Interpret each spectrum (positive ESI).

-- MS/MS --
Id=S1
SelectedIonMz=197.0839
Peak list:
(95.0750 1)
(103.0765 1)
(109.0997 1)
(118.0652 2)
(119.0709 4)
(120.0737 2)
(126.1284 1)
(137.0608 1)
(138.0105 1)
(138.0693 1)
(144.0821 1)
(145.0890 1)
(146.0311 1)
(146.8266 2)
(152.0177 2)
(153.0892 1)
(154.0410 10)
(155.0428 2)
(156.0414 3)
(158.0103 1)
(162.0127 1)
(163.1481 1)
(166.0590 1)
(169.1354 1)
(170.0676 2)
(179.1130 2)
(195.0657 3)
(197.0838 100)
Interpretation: [M+H]+ of C10H13ClN2; best candidate, uncertain: 1-(3-Chlorophenyl)piperazine, Clc1cccc(N2CCNCC2)c1. RT 185 s.

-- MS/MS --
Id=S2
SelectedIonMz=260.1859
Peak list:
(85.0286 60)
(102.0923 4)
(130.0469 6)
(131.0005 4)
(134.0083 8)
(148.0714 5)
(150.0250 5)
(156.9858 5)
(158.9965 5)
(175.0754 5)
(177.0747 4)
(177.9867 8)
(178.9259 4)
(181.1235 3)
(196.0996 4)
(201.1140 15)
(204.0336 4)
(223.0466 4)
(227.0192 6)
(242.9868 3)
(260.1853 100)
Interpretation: The ion is C13H26NO4+. This scan alone may not settle the call. RT 186 s.
Peak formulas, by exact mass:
  260.1853 C13H26NO4+ precursor
  85.0286 C4H5O2+

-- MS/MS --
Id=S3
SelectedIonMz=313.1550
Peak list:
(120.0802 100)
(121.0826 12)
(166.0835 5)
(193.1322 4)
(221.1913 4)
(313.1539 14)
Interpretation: [M+H]+ of C18H20N2O3; a weak lead is Phe-Phe, NC(Cc1ccccc1)C(=O)NC(Cc1ccccc1)C(=O)O or something close to it. RT 188 s.
Peak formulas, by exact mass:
  313.1539 C18H21N2O3+ precursor
  193.1322 C11H17N2O+
  120.0802 C8H10N+
Possible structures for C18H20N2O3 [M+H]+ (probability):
  Phe-Phe, NC(Cc1ccccc1)C(=O)NC(Cc1ccccc1)C(=O)O: 56%
  something else: 44%

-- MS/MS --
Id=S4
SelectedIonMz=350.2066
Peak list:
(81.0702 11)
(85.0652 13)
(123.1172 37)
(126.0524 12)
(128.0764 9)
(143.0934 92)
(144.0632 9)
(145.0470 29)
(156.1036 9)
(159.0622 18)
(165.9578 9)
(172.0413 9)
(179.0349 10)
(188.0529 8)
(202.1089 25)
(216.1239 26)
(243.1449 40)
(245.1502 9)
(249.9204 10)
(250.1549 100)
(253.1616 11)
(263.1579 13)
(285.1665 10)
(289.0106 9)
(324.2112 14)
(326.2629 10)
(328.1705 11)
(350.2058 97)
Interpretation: Ion formula probably C18H28N3O4+. This scan alone may not settle the call. RT 188 s.
Peak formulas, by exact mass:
  350.2058 C18H28N3O4+ precursor
  250.1549 C13H20N3O2+
  202.1089 C12H14N2O+•
  123.1172 C9H15+
  85.0652 C5H9O+
  81.0702 C6H9+

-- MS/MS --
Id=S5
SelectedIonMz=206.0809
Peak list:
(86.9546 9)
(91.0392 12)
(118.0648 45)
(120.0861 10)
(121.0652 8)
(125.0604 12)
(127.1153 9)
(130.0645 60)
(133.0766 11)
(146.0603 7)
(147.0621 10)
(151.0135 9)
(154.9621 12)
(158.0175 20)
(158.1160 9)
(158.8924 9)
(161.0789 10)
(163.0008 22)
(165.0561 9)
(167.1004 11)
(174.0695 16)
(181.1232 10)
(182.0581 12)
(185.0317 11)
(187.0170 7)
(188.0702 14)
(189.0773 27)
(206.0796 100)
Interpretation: [M+H]+ of C11H11NO3; best candidate, uncertain: Indolelactic acid, O=C(O)C(O)Cc1c[nH]c2ccccc12. RT 188 s.

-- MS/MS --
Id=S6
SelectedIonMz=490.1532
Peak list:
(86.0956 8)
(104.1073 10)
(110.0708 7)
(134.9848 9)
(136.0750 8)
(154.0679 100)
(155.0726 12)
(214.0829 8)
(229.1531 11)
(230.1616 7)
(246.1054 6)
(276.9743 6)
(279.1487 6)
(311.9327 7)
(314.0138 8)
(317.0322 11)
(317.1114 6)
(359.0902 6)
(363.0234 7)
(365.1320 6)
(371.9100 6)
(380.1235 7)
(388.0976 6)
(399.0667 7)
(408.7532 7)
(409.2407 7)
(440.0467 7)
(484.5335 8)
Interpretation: [M+H]+ of C24H27NO8S; a weak lead is 4-Hydroxy duloxetine glucuronide, CNCCC(Oc1ccc(OC2OC(C(=O)O)C(O)C(O)C2O)c2ccccc12)c1cccs1 or something close to it. RT 189 s.
Peak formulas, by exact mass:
  359.0902 C22H15O5+
  317.0322 C12H13O8S+
  154.0679 C8H12NS+
  136.0750 C8H10NO+
  104.1073 C5H14NO+
  86.0956 C5H12N+
Possible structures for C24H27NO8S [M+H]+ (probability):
  4-Hydroxy duloxetine glucuronide, CNCCC(Oc1ccc(OC2OC(C(=O)O)C(O)C(O)C2O)c2ccccc12)c1cccs1: 68%
  something else: 32%

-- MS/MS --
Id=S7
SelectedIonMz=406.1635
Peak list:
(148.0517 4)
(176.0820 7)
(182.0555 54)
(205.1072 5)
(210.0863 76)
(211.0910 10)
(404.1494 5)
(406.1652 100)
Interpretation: Ion formula probably C19H25ClN5O3+. RT 189 s.
Peak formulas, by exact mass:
  406.1652 C19H25ClN5O3+ precursor
  210.0863 C9H12N3O3+
  205.1072 C10H13N4O+
  182.0555 C7H8N3O3+
  176.0820 C9H10N3O+
  148.0517 C6H11ClNO+

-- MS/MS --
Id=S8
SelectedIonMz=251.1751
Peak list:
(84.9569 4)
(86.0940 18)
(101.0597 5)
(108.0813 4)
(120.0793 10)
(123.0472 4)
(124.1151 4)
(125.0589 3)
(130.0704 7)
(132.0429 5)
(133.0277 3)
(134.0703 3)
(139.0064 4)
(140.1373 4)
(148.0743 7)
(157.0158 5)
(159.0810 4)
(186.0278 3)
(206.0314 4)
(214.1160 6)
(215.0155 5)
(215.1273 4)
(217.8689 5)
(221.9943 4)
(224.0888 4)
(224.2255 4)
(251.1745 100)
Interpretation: Ion formula probably C14H23N2O2+. RT 189 s.

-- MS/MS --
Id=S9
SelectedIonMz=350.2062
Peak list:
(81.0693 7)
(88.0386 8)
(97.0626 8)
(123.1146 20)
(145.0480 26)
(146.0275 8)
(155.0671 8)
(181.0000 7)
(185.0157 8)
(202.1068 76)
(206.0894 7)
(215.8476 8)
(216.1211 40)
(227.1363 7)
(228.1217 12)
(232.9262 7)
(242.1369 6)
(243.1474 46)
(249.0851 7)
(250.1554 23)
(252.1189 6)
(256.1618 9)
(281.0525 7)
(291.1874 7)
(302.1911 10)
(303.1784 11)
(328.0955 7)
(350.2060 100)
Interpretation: Ion formula probably C18H28N3O4+. This scan alone may not settle the call. RT 189 s.

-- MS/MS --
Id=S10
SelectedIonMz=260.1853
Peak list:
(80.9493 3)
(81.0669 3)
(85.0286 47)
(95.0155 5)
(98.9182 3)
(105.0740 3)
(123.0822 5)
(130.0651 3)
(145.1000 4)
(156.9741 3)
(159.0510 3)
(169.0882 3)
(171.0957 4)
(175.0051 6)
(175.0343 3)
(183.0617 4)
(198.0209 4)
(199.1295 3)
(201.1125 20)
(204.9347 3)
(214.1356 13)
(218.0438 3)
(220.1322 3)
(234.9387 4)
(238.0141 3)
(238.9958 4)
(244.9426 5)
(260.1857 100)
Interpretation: Ion formula probably C13H26NO4+. RT 190 s.
Peak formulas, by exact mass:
  260.1857 C13H26NO4+ precursor
  201.1125 C10H17O4+ loss of C3H9N
  145.1000 C11H13+
  130.0651 C9H8N+
  85.0286 C4H5O2+

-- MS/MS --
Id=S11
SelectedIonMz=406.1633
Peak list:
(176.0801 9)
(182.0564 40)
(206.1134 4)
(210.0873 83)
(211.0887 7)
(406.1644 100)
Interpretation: Ion formula probably C19H25ClN5O3+. Another ion of the same compound would help confirm this. RT 190 s.
Peak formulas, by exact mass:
  406.1644 C19H25ClN5O3+ precursor
  210.0873 C9H12N3O3+
  182.0564 C7H8N3O3+

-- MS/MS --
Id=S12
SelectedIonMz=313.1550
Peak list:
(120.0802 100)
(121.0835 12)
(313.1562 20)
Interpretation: [M+H]+ of C18H20N2O3; a weak lead is Phe-Phe, NC(Cc1ccccc1)C(=O)NC(Cc1ccccc1)C(=O)O or something close to it. This scan alone may not settle the call. RT 190 s.
Peak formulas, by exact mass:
  120.0802 C8H10N+
Possible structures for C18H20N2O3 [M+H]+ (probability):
  Phe-Phe, NC(Cc1ccccc1)C(=O)NC(Cc1ccccc1)C(=O)O: 52%
  something else: 48%

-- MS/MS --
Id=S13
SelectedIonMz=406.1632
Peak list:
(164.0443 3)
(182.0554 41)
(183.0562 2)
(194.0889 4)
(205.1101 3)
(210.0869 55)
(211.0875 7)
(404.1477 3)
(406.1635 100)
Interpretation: Ion formula probably C19H25ClN5O3+. RT 191 s.
Peak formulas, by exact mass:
  406.1635 C19H25ClN5O3+ precursor
  210.0869 C9H12N3O3+
  205.1101 C9H18ClN2O+
  182.0554 C7H8N3O3+
  164.0443 C7H6N3O2+

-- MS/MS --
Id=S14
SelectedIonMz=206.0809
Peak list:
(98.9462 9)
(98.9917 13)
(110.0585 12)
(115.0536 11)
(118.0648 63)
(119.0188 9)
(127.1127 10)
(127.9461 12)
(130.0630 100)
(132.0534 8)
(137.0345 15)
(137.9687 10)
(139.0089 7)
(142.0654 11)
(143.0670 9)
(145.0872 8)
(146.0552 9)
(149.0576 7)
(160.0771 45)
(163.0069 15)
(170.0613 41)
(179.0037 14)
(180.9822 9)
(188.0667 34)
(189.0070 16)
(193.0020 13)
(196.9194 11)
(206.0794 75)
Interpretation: The ion is C11H12NO3+. RT 191 s.

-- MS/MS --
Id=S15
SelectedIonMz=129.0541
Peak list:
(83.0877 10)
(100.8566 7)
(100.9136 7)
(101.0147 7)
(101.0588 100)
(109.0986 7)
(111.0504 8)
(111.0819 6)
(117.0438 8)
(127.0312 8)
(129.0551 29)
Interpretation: The ion is C6H9O3+. This scan alone may not settle the call. RT 191 s.
Peak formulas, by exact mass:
  129.0551 C6H9O3+ precursor
  101.0588 C5H9O2+ loss of CO
Possible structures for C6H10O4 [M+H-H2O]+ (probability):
  Monomethyl glutaric acid, COC(=O)CCCC(=O)O: 25%
  adipic acid, O=C(O)CCCCC(=O)O: 8%
  2-Methylglutaric acid, CC(CCC(=O)O)C(=O)O: 3%
  something else: 64%

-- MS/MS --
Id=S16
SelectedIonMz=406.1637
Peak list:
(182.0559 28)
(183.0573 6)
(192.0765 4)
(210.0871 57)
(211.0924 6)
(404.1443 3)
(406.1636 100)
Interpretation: Ion formula probably C19H25ClN5O3+. RT 192 s.
Peak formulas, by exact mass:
  406.1636 C19H25ClN5O3+ precursor
  210.0871 C9H12N3O3+
  192.0765 C9H10N3O2+
  182.0559 C7H8N3O3+

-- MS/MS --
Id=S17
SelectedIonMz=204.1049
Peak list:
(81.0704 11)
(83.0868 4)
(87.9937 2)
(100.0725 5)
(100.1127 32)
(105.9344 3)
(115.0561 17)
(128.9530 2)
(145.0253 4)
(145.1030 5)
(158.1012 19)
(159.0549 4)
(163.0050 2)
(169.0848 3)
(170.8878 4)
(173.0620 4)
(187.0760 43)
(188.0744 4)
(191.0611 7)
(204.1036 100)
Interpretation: The ion is C9H18NO2S+. This scan alone may not settle the call. RT 193 s.

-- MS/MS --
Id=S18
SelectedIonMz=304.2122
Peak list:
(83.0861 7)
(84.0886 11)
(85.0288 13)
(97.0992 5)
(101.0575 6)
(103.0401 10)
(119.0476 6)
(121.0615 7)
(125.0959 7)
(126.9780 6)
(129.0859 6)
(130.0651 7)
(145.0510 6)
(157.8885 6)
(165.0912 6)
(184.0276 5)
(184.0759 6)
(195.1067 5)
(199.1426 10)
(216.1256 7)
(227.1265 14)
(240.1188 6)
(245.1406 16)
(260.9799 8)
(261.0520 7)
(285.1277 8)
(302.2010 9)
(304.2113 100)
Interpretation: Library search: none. No confident formula. By mass alone: 145.0510 C7H5N4+, 125.0959 C8H13O+. RT 195 s.

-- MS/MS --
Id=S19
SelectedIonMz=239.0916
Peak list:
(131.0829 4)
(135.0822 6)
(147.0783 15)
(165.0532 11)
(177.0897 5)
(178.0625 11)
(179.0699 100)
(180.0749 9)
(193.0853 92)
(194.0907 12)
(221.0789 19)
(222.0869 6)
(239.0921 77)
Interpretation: C12H15O5+; most likely C12H14O5 as [M+H]+. No structure assigned. This scan alone may not settle the call. RT 199 s.
Peak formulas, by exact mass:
  239.0921 C12H15O5+ precursor
  193.0853 C11H13O3+ loss of CH2O2
  179.0699 C10H11O3+ loss of C2H4O2
  178.0625 C10H10O3+•
  177.0897 C11H13O2+ loss of CH2O3
Possible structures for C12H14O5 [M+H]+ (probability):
  3-carboxy-4-methyl-5-propylene-2-furanpropanoic acid, CC=Cc1oc(CCC(=O)O)c(C(=O)O)c1C: 32%
  3,4-dimethyl-5-carboxyethyl-2-furanacrylic acid, Cc1c(C=CC(=O)O)oc(CCC(=O)O)c1C: 13%
  CC1=CC(=O)C(CC(=O)O)(CC(=O)O)C(C)=C1: 3%
  CC1=CC=C(C)C(CC(=O)O)(CC(=O)O)C1=O: 3%
  something else: 49%

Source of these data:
Source: Homo sapiens
Acquired on: maXis 4G
Preparation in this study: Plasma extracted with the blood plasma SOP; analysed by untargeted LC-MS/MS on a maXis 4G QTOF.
Material: blood plasma
Clinical group: healthy
Study: Nobel twin study blood plasma
Accession: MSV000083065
